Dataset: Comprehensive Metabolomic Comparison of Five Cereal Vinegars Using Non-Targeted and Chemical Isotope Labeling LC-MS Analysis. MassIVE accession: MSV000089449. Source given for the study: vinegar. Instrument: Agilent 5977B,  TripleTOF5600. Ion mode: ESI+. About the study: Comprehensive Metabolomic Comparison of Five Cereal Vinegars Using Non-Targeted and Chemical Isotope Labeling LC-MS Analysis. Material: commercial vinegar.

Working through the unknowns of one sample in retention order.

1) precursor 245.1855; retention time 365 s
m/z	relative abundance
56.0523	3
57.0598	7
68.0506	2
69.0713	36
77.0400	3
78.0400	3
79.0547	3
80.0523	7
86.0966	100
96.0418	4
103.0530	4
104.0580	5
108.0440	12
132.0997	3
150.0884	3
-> Likely formula C12H24N2O3 ([M+H]+, ion C12H25N2O3+). A better scan would help confirm this.
Annotated peaks: 86.0966 C5H12N+ (C7H13NO3 lost) | 108.0440 C6H6NO+ (C6H19NO2 lost)

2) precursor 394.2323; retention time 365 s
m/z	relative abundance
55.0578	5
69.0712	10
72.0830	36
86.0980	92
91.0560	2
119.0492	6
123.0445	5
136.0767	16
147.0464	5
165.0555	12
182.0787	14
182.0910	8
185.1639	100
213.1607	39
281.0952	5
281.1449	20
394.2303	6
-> Likely formula C20H31N3O5 ([M+H]+, ion C20H32N3O5+). A better scan would help confirm this.
Ranked candidates for C20H31N3O5 [M+H]+: 6% Ile-Val-Tyr, CCC(C)C(N)C(=O)NC(C(=O)NC(Cc1ccc(O)cc1)C(=O)O)C(C)C | 4% Val-Ile-Tyr, CCC(C)C(NC(=O)C(N)C(C)C)C(=O)NC(Cc1ccc(O)cc1)C(=O)O | 90% something else
Annotated peaks: 119.0492 C8H7O+ | 123.0445 C7H7O2+ | 136.0767 C8H10NO+ | 165.0555 C9H9O3+ | 185.1639 C10H21N2O+ | 213.1607 C11H21N2O2+ (C9H11NO3 lost) | 394.2303 precursor

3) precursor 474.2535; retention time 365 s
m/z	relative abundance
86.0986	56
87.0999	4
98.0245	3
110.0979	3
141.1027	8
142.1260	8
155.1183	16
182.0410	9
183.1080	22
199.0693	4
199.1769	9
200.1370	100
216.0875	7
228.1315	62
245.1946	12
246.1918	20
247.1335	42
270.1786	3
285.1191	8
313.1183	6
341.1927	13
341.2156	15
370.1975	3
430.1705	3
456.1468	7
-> Likely formula C20H35N5O8 ([M+H]+, ion C20H36N5O8+).
Annotated peaks: 141.1027 C7H13N2O+ | 155.1183 C8H15N2O+ | 182.0410 C3H8N3O6+ | 183.1080 C4H15N4O4+ | 228.1315 C5H18N5O5+ | 246.1918 C10H24N5O2+ | 247.1335 C15H19O3+ | 285.1191 C11H17N4O5+ (C9H19NO3 lost) | 313.1183 C17H17N2O4+ (C3H19N3O4 lost) | 341.1927 C13H29N2O8+ (C7H7N3 lost)

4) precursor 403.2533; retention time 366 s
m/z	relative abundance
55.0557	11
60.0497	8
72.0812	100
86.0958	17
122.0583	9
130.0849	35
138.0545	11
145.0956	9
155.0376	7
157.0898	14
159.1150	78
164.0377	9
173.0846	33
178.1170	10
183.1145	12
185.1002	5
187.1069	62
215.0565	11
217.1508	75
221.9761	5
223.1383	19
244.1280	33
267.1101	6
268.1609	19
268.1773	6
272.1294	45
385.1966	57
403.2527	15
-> Small ions: 86.0958 C5H12N+, 72.0812 C4H10N+. Commonly read as 86.0958 (leucine or isoleucine immonium), though other structures fit.

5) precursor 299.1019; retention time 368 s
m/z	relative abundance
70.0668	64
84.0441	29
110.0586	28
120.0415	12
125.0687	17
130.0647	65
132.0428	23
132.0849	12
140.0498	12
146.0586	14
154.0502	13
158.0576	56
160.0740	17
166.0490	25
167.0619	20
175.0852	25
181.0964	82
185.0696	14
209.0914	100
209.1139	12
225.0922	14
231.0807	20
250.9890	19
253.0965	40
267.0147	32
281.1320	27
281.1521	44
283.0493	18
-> Likely formula C16H14N2O4 ([M+H]+, ion C16H15N2O4+).

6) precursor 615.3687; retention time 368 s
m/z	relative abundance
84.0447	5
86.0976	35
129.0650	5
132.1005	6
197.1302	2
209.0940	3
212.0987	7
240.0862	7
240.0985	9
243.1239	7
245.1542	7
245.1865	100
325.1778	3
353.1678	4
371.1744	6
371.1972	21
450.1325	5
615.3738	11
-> Likely formula C28H50N6O9 ([M+H]+, ion C28H51N6O9+).
Ranked candidates for C28H50N6O9 [M+H]+: 39% CC(C)CC(N)C(=O)NC(CCC(=O)O)C(=O)NC(CCC(N)=O)C(=O)NC(CC(C)C)C(=O)NC(CC(C)C)C(=O)O | 61% something else
Annotated peaks: 84.0447 C4H6NO+ | 86.0976 C5H12N+ | 129.0650 C5H9N2O2+ | 240.0862 C11H14NO5+ | 240.0985 C10H14N3O4+ | 245.1542 C16H21O2+ | 245.1865 C12H25N2O3+ | 353.1678 C12H25N4O8+ | 615.3738 precursor

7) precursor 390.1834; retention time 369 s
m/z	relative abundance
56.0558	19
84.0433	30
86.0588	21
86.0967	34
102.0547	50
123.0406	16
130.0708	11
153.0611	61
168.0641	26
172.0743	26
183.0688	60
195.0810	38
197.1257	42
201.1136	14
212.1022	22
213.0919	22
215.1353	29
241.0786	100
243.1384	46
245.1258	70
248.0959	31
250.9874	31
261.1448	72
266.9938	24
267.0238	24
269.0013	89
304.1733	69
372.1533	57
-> Small ions: 102.0547 C4H8NO2+, 86.0967 C5H12N+. Commonly read as 86.0967 (leucine or isoleucine immonium), though other structures fit.

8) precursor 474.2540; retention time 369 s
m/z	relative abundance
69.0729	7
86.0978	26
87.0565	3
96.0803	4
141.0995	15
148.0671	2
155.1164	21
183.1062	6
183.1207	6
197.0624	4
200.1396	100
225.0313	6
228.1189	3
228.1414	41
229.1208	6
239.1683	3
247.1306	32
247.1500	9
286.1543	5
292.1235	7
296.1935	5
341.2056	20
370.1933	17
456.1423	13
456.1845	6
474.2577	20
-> Likely formula C20H35N5O8 ([M+H]+, ion C20H36N5O8+). A better scan would help confirm this.
Annotated peaks: 200.1396 C9H18N3O2+ | 247.1306 C10H19N2O5+ | 292.1235 C9H18N5O6+ (C11H18O2 lost) | 296.1935 C10H26N5O5+ (C10H10O3 lost) | 370.1933 C12H28N5O8+ (C8H8 lost) | 474.2577 precursor

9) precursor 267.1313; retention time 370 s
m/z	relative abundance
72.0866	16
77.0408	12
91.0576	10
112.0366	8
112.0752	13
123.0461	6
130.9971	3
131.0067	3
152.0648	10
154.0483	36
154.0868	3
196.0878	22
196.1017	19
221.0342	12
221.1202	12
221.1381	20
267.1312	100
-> Ion formula probably C11H20N2NaO4+. Another ion of the same compound would help confirm this.

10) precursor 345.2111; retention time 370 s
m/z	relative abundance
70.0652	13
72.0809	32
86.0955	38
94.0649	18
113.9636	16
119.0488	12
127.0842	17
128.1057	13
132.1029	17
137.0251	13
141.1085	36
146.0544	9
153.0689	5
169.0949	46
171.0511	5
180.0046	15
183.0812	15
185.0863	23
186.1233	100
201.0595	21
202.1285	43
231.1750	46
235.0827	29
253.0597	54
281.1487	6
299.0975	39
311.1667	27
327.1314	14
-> Ion formula probably C15H29N4O5+. A better scan would help confirm this.

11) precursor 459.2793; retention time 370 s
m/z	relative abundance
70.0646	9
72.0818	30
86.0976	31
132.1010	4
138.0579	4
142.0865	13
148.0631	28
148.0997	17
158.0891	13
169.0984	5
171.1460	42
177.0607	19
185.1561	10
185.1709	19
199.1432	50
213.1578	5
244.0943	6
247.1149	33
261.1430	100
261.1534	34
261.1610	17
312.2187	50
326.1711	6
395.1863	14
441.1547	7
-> Ion formula probably C21H39N4O7+.
Ranked candidates for C21H38N4O7 [M+H]+: 15% CCC(C)C(NC(=O)C(NC(=O)C(N)C(C)C)C(C)C)C(=O)NC(CCC(=O)O)C(=O)O | 4% CC(C)CC(N)CC(=O)NC(C(=O)NC(C(=O)NC(CC(=O)O)C(=O)O)C(C)C)C(C)C | 81% something else
Annotated peaks: 70.0646 C4H8N+ | 72.0818 C4H10N+ | 86.0976 C5H12N+ | 142.0865 C7H12NO2+ | 148.0631 C8H8N2O+• | 148.0997 C9H12N2+• | 169.0984 C8H13N2O2+ | 177.0607 C4H9N4O4+ | 199.1432 C10H19N2O2+ | 261.1430 C11H21N2O5+ (C10H18N2O2 lost) | 312.2187 C17H30NO4+ (C4H9N3O3 lost) | 326.1711 C15H24N3O5+ (C6H15NO2 lost)

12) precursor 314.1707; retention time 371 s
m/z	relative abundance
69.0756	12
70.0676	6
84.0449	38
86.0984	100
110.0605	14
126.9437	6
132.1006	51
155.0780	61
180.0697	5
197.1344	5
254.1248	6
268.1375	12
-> Ion formula probably C14H24N3O5+. A better scan would help confirm this.

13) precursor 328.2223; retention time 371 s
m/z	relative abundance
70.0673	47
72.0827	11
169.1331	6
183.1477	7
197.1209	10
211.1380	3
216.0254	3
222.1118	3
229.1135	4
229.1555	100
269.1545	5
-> Ion formula probably C16H30N3O4+. Another ion of the same compound would help confirm this.
Annotated peaks: 169.1331 C9H17N2O+ (C7H13NO3 lost) | 229.1555 C11H21N2O3+ (C5H9NO lost)

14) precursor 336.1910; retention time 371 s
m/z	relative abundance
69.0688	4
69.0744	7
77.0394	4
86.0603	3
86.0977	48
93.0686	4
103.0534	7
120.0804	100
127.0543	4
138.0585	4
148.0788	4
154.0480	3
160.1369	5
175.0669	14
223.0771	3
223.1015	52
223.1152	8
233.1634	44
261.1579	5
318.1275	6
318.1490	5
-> [M+H]+ of C17H25N3O4; a weak lead is Leu-Phe-Gly, CC(C)CC(N)C(=O)NC(Cc1ccccc1)C(=O)NCC(=O)O or something close to it. Class: Polypeptides. A better scan would help confirm this.
Ranked candidates for C17H25N3O4 [M+H]+: 31% Leu-Phe-Gly, CC(C)CC(N)C(=O)NC(Cc1ccccc1)C(=O)NCC(=O)O | 5% Ile-Phe-Gly, CCC(C)C(N)C(=O)NC(Cc1ccccc1)C(=O)NCC(=O)O | 64% something else
Annotated peaks: 103.0534 C8H7+ | 120.0804 C8H10N+ | 127.0543 C10H7+ | 233.1634 C14H21N2O+ (C3H5NO3 lost)

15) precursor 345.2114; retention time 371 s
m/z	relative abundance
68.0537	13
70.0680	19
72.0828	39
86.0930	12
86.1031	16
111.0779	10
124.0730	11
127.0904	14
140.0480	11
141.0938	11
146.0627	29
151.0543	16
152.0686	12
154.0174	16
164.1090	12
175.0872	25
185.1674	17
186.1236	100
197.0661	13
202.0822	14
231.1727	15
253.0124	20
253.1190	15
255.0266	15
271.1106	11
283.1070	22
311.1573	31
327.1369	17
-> Composition C15H29N4O5+; not identified further. A better scan would help confirm this.
